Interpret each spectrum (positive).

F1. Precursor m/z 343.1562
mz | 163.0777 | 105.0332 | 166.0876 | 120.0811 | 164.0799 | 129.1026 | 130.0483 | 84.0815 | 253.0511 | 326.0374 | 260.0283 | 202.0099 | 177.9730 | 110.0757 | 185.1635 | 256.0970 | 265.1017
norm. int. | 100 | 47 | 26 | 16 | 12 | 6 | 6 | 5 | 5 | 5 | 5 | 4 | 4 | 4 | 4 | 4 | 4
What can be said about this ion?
Low-mass fragments fit 129.1026 C6H13N2O+, 120.0811 C8H10N+, 84.0815 C5H10N+. Tentative formulas, best first: C13H23N6O3S+ (score 0.09, explains 59%). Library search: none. Retention 56 s.

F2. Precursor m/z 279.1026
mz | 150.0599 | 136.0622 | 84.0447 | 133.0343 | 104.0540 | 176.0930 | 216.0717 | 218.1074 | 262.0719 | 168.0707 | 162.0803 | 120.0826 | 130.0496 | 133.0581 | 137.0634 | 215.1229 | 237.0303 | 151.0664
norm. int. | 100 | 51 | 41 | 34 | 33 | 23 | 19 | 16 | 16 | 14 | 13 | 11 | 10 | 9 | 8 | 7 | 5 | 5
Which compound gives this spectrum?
Best ion formula, uncertain: C10H19N2O5S+. Retention 55 s.

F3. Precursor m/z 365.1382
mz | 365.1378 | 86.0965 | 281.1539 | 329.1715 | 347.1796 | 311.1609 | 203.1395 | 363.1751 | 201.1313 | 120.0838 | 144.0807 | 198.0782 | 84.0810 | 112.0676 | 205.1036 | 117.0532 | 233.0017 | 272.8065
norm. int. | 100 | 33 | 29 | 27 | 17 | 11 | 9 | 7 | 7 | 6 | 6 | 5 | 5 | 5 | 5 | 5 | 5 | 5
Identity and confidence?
Low-mass fragments fit 144.0807 C10H10N+, 86.0965 C5H12N+, 84.0810 C5H10N+. No confident formula. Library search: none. Retention 63 s.

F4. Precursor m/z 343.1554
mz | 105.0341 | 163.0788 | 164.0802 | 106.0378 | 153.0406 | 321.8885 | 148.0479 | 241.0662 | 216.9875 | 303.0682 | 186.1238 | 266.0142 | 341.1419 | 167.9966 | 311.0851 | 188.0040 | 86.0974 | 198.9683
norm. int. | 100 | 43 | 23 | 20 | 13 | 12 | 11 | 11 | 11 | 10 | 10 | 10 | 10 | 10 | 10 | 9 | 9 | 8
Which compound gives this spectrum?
Tentatively Di(propylene glycol) dibenzoate, CC(COCC(C)OC(=O)c1ccccc1)OC(=O)c1ccccc1 or a related isomer (C20H22O5, [M+H]+). Some main peaks are unassigned, so the spectrum may be mixed. Retention 52 s.

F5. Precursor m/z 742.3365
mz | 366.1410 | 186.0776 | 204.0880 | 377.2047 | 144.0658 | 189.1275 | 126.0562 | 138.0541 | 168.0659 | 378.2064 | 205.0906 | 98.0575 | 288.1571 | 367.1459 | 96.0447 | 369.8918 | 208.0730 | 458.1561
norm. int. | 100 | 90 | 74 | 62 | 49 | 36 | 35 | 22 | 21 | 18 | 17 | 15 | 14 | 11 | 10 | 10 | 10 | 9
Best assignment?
Low-mass fragments fit 168.0659 C8H10NO3+, 144.0658 C6H10NO3+, 96.0447 C5H6NO+. No confident formula. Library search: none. Retention 60 s.

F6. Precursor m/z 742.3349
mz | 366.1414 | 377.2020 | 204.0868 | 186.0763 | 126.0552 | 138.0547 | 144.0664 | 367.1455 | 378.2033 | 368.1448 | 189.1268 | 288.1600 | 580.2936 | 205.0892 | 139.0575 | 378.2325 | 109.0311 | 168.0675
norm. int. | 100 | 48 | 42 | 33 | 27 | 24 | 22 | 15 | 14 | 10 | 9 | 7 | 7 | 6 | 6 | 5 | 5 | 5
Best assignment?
Low-mass fragments fit 144.0664 C6H10NO3+, 126.0552 C6H8NO2+. No confident formula. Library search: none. Retention 62 s.

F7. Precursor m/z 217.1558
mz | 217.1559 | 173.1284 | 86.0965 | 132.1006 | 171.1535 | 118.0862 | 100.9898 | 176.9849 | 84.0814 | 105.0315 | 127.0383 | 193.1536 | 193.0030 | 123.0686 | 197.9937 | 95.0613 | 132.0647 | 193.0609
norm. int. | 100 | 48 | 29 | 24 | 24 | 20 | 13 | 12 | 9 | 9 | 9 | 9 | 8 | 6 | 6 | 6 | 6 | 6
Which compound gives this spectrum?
Best ion formula, uncertain: C10H21N2O3+. Retention 55 s.

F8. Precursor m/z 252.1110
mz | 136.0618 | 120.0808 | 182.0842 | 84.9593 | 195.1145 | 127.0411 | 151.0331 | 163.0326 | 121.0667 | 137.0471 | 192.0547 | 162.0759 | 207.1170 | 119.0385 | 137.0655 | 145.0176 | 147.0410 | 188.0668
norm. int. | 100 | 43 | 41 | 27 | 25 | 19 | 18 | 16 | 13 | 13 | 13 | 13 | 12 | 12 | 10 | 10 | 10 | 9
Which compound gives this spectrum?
Ion C10H14N5O3+, likely [M+H]+ of C10H13N5O3; structure open. This scan alone may not settle the call. Retention 53 s.
Chance of each structure for C10H13N5O3 [M+H]+: cordycepin, Nc1ncnc2c1ncn2C1OC(CO)CC1O, p=0.09 | 5'-deoxyadenosine, CC1OC(n2cnc3c(N)ncnc32)C(O)C1O, p=0.09 | Oxetanocin A, Nc1ncnc2c1ncn2C1OC(CO)C1CO, p=0.06 | Deoxyadenosine, Nc1ncnc2c1ncn2C1CC(O)C(CO)O1, p=0.06 | none of these, p=0.70
Annotated peaks: m/z 137.0471 C5H5N4O+ | m/z 136.0618 C5H6N5+ | m/z 120.0808 C8H10N+

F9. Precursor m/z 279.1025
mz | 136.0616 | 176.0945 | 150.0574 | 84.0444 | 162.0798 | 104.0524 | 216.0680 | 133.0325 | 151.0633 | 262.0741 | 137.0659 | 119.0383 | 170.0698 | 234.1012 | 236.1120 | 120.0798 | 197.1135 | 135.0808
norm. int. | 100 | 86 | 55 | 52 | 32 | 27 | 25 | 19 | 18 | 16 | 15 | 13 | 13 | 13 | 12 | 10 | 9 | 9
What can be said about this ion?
Tentatively gamma-Glutamylmethionine, CSCCC(NC(=O)CCC(N)C(=O)O)C(=O)O or a related isomer (C10H18N2O5S, [M+H]+). Retention 58 s.
Chance of each structure for C10H18N2O5S [M+H]+: gamma-Glutamylmethionine, CSCCC(NC(=O)CCC(N)C(=O)O)C(=O)O, p=0.43 | CCOC(=O)C(CS)NC(=O)CCC(N)C(=O)O, p=0.08 | NC(CCC(=O)NC(CCCS)C(=O)O)C(=O)O (in silico), p=0.05 | none of these, p=0.44
Annotated peaks: m/z 262.0741 C10H16NO5S+ (loss of NH3) | m/z 197.1135 C6H17N2O5+ (loss of C4H2S) | m/z 176.0945 C10H12N2O+• | m/z 170.0698 C7H10N2O3+• | m/z 162.0798 C9H10N2O+• | m/z 136.0616 C4H10NO4+ | m/z 135.0808 C9H11O+ | m/z 133.0325 C5H9O2S+ | m/z 104.0524 C4H10NS+ | m/z 84.0444 C4H6NO+

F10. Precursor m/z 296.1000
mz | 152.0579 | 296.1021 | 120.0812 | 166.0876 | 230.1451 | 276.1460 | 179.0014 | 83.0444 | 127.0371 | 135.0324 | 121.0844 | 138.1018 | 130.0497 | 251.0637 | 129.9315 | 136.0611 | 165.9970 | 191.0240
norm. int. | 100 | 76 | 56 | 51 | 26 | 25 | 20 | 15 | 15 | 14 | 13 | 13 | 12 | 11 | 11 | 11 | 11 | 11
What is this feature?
Low-mass fragments fit 130.0497 C5H8NO3+, 120.0812 C8H10N+. No confident formula. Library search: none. Retention 62 s.

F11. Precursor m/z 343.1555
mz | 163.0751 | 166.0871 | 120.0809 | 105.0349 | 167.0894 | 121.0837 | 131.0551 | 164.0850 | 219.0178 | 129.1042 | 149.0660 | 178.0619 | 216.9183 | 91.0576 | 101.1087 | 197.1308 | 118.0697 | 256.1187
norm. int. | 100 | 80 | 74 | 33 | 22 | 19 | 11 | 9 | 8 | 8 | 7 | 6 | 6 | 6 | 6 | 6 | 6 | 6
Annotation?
Low-mass fragments fit 166.0871 C9H12NO2+, 120.0809 C8H10N+. No confident formula. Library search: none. Retention 59 s.

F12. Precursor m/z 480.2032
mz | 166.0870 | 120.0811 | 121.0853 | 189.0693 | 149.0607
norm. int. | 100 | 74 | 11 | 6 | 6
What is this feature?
Low-mass fragments fit 166.0870 C9H12NO2+, 120.0811 C8H10N+. No confident formula. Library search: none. Retention 62 s.

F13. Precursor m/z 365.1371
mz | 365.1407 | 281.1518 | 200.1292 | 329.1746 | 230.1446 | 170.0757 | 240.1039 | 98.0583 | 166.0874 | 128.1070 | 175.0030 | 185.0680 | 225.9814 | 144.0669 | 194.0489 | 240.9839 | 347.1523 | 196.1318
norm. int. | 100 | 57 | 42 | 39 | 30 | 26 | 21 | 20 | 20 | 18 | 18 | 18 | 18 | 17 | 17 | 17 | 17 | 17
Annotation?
Low-mass fragments fit 128.1070 C7H14NO+. No confident formula. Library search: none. Retention 59 s.

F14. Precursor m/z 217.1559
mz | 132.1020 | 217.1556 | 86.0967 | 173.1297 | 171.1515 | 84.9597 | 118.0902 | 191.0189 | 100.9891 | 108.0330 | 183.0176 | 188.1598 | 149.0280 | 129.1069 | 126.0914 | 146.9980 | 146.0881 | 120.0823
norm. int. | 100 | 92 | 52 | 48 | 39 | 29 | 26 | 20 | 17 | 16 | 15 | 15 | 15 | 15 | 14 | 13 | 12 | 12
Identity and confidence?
The ion is C10H21N2O3+. Retention 56 s.

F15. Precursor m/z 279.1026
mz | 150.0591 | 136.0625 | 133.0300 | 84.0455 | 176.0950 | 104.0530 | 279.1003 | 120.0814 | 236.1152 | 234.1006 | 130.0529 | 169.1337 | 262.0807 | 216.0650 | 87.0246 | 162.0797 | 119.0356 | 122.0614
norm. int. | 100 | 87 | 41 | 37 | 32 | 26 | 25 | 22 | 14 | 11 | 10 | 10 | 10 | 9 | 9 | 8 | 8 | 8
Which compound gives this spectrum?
[M+H]+ of C10H18N2O5S; best candidate, uncertain: gamma-Glutamylmethionine, CSCCC(NC(=O)CCC(N)C(=O)O)C(=O)O. Retention 56 s.
Chance of each structure for C10H18N2O5S [M+H]+: gamma-Glutamylmethionine, CSCCC(NC(=O)CCC(N)C(=O)O)C(=O)O, p=0.63 | none of these, p=0.37
Annotated peaks: m/z 279.1003 C10H19N2O5S+ precursor | m/z 176.0950 C10H12N2O+• | m/z 169.1337 C9H17N2O+ | m/z 150.0591 C5H12NO2S+ | m/z 136.0625 C7H8N2O+• | m/z 130.0529 C8H6N2+• | m/z 120.0814 C8H10N+ | m/z 104.0530 C4H10NS+ | m/z 84.0455 C4H6NO+

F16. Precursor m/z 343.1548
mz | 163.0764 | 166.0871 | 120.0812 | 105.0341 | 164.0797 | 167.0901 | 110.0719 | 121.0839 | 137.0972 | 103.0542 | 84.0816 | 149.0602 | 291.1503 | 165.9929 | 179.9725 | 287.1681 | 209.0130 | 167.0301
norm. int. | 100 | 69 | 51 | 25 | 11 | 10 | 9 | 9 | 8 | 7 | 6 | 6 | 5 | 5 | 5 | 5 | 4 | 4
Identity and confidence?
Low-mass fragments fit 166.0871 C9H12NO2+, 120.0812 C8H10N+, 110.0719 C5H8N3+, 103.0542 C8H7+, 84.0816 C5H10N+. No confident formula. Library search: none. Retention 58 s.

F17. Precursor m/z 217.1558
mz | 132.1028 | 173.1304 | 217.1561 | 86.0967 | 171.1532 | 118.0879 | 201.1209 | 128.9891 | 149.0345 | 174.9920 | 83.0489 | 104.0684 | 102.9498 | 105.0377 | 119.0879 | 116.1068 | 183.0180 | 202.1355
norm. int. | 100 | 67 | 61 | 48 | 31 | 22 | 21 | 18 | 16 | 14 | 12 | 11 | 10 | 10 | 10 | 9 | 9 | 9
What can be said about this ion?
Ion C10H21N2O3+, likely [M+H]+ of C10H20N2O3; structure open. Retention 58 s.

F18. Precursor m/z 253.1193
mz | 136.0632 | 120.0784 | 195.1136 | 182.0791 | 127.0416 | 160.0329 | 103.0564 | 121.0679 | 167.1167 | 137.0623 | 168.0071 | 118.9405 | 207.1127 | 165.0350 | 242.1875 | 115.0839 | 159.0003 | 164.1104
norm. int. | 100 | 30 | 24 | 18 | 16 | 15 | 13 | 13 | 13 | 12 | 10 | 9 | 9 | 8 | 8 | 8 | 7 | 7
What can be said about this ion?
Best ion formula, uncertain: C12H17N2O4+. Likely class: Carboxylic acids and derivatives. Retention 55 s.
Annotated peaks: m/z 207.1127 C11H15N2O2+ (loss of CH2O2) | m/z 195.1136 C10H15N2O2+ (loss of C2H2O2) | m/z 136.0632 C7H8N2O+• | m/z 127.0416 C9H5N+•

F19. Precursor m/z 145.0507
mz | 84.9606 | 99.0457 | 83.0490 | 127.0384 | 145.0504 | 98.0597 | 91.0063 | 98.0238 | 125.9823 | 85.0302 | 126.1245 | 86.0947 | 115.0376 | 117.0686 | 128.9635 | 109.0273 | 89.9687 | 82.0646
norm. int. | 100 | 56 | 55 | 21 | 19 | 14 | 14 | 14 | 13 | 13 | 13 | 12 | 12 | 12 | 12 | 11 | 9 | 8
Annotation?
Neutral losses: CH2O2 to 99.0457, C2H4O2 to 85.0302. No confident formula. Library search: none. Retention 52 s.

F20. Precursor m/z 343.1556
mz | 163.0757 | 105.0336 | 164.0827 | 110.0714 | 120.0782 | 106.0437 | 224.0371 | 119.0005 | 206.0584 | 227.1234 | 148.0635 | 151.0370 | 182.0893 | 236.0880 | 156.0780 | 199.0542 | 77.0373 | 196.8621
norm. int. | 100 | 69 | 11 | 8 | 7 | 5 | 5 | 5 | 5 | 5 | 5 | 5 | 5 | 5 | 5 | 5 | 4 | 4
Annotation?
[M+H]+ of C20H22O5; probably Di(propylene glycol) dibenzoate, CC(COCC(C)OC(=O)c1ccccc1)OC(=O)c1ccccc1 or a near isomer. Retention 55 s.
Chance of each structure for C20H22O5 [M+H]+: Di(propylene glycol) dibenzoate, CC(COCC(C)OC(=O)c1ccccc1)OC(=O)c1ccccc1, p=0.44 | 2-(2-benzoyloxypropoxy)propyl benzoate, CC(COC(=O)c1ccccc1)OCC(C)OC(=O)c1ccccc1, p=0.27 | 3-(3-benzoyloxypropoxy)propyl benzoate, O=C(OCCCOCCCOC(=O)c1ccccc1)c1ccccc1, p=0.10 | none of these, p=0.19
Annotated peaks: m/z 164.0827 C10H12O2+• | m/z 163.0757 C10H11O2+ | m/z 105.0336 C7H5O+

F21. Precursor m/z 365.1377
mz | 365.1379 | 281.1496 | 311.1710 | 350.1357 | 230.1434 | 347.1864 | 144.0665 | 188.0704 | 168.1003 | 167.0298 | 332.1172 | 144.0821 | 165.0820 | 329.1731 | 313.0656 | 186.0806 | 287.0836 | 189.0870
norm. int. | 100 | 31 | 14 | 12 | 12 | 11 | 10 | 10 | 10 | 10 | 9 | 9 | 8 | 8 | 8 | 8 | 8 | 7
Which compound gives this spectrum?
Best ion formula, uncertain: C20H22NaO5+. This scan alone may not settle the call. Retention 60 s.

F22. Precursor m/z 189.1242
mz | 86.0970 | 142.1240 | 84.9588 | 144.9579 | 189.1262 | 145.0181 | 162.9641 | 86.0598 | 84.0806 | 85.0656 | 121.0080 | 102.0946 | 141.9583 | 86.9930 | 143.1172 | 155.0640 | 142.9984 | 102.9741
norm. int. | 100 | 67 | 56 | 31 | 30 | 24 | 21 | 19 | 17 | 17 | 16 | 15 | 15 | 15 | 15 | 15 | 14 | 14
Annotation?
Ion C8H17N2O3+, likely [M+H]+ of C8H16N2O3; structure open. Some main peaks are unassigned, so the spectrum may be mixed. Retention 61 s.

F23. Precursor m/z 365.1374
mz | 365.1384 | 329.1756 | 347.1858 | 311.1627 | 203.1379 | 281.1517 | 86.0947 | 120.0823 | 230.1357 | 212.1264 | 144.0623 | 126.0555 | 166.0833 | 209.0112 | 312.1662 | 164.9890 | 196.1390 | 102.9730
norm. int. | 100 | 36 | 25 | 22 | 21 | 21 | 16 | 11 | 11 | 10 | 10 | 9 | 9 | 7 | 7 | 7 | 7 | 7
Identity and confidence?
Low-mass fragments fit 126.0555 C6H8NO2+. No confident formula. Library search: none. Retention 64 s.

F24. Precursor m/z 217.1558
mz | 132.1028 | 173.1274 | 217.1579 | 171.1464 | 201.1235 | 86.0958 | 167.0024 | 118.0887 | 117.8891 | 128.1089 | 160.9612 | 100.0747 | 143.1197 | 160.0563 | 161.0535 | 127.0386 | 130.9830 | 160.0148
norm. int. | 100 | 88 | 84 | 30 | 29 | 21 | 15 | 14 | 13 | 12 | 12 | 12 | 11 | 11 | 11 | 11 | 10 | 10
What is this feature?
Low-mass fragments fit 132.1028 C6H14NO2+. No confident formula. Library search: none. Retention 57 s.

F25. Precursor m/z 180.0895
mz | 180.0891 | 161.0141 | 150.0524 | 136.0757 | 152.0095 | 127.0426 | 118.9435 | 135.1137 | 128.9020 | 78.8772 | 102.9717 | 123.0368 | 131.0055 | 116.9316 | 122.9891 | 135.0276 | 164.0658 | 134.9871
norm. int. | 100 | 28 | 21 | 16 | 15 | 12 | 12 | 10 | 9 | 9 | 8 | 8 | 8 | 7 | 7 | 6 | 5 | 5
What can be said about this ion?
Low-mass fragments fit 136.0757 C8H10NO+. No confident formula. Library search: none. Retention 64 s.

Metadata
Species: Homo sapiens
Mass spectrometer: maXis
Sample: cesarean delivery: No; material: stool; extract: 90% ethanol; treatment: antibiotic use: <6 months; clinical group: rotavirus vaccine non-responder
Project: CMI - UVA Fecal Metabolomics Rotavirus Dataset
MassIVE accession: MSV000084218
